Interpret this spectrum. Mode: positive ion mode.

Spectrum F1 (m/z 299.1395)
peak 89.0597 / 6 | peak 91.8892 / 4 | peak 107.0492 / 14 C7H7O+ | peak 123.0805 / 5 C8H11O+ | peak 133.0652 / 14 C9H9O+
peak 134.0685 / 4 | peak 164.9207 / 24 | peak 184.8892 / 9 | peak 198.1153 / 4 C13H14N2+• | peak 212.1310 / 5 C14H16N2+•
peak 239.1179 / 4 C15H15N2O+ (C2H4O2 lost) | peak 247.1345 / 4 | peak 255.1129 / 6 C15H15N2O2+ (C2H4O lost) | peak 257.1285 / 4 C15H17N2O2+ (C2H2O lost) | peak 263.1067 / 4
peak 271.1437 / 21 C16H19N2O2+ (CO lost) | peak 283.1087 / 4 C16H15N2O3+ (CH4 lost) | peak 299.1389 / 100 C17H19N2O3+ (precursor)
Result: Likely formula C17H18N2O3 ([M+H]+, ion C17H19N2O3+). A better scan would help confirm this. Estimated probability 0.73. tR 195 s.

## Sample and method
Source: Homo sapiens
MS platform: Q Exactive
Study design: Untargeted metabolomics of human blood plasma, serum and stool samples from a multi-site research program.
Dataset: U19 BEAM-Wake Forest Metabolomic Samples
